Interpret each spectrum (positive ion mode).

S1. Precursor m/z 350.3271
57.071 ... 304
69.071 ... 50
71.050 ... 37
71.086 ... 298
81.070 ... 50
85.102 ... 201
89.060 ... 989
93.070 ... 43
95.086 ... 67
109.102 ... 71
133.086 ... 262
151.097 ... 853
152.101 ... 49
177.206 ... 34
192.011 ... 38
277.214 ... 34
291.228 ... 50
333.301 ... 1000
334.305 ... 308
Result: Neutral losses: NH3 to 333.301. Main product ions: 333.301 C19H41O4+, 151.097 C6H15O4+. [M+NH4]+ of C19H40O4; a weak lead is 2-[2-(2-tridecoxyethoxy)ethoxy]ethanol, CCCCCCCCCCCCCOCCOCCOCCO or something close to it. RT = 23.1 min.
Ranked candidates for C19H40O4 [M+NH4]+: 2-[2-(2-tridecoxyethoxy)ethoxy]ethanol, CCCCCCCCCCCCCOCCOCCOCCO, p=18% | 2-[2-[2-(11-methyldodecoxy)ethoxy]ethoxy]ethanol, CC(C)CCCCCCCCCCOCCOCCOCCO, p=5% | something else, p=77%

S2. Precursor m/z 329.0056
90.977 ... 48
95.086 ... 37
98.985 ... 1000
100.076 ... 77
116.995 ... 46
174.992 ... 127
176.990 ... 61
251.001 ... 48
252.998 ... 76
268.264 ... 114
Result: Ion formula probably C9H19Cl3O4P+. The selected precursor is its M+2 isotope peak. RT = 22.3 min

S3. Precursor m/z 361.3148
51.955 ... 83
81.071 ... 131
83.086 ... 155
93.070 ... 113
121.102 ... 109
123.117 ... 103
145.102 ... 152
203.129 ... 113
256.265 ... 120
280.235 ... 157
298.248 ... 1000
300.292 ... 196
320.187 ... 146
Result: The ion is C20H42NO4+. The selected precursor is its M+1 isotope peak. RT = 21.7 min

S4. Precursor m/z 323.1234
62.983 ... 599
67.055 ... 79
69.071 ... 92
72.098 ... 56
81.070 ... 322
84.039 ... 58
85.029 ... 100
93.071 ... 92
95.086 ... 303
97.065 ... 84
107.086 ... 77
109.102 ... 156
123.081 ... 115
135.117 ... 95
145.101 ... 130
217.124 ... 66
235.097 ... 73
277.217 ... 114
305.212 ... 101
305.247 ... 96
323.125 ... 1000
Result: Low-mass fragments fit 145.101 C11H13+, 123.081 C8H11O+, 109.102 C8H13+, 95.086 C7H11+, 81.070 C6H9+. No formula scored well. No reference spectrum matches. RT = 22.5 min

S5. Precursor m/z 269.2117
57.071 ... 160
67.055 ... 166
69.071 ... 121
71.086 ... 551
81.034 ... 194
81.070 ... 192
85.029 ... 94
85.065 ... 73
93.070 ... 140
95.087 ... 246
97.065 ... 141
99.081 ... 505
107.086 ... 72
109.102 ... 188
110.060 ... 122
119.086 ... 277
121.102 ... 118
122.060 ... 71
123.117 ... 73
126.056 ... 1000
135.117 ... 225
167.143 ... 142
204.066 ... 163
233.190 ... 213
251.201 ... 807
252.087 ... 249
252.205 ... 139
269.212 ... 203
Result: Neutral losses: H2O to 251.201, 2 H2O to 233.190. Assigned ions: 251.201 C16H27O2+, 71.086 C5H11+. The ion is C16H29O3+. RT = 22.5 min

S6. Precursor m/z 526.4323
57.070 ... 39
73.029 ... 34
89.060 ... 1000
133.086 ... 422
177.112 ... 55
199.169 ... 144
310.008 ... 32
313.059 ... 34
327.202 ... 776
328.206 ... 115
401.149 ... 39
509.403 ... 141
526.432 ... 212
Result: Main product ions: 327.202 C14H31O8+, 199.169 C12H23O2+. Ion C27H60NO8+, likely [M+NH4]+ of C27H56O8; structure open. Likely class: Organooxygen compounds. RT = 23.1 min.
Ranked candidates for C27H56O8 [M+NH4]+: CCCCCCCCCCCCCOCCOCCOCCOCCOCCOCCOCCO, p=11% | CCCCCCCCCCCC(C)OCCOCCOCCOCCOCCOCCOCCO (in silico), p=6% | something else, p=83%

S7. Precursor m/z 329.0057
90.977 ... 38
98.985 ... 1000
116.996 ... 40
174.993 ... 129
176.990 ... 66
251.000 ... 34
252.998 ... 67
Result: The ion is C9H19Cl3O4P+. The selected precursor is its M+2 isotope peak. RT = 21.6 min

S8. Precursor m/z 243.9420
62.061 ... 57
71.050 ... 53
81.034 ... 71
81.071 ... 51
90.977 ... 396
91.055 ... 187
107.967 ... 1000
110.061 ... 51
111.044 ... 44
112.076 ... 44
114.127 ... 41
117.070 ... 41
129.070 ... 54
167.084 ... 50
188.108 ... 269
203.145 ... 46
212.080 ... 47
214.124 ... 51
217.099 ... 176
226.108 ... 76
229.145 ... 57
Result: No formula scored well. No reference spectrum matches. RT = 22.6 min

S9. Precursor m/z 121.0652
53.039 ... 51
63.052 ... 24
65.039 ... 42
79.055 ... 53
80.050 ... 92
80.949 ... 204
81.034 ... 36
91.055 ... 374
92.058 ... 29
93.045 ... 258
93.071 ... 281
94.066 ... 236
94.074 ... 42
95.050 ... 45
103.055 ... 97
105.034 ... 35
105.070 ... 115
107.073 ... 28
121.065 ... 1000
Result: Neutral losses: H2O to 103.055, CO to 93.071, CH2O to 91.055, C2H2O to 79.055. Fragment formulas: 103.055 C8H7+, 93.071 C7H9+, 91.055 C7H7+. The ion is C8H9O+. RT = 23.9 min

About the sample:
Sample origin: Cyrtopodium glutiniferum
Instrument: Q Exactive Plus
Preparation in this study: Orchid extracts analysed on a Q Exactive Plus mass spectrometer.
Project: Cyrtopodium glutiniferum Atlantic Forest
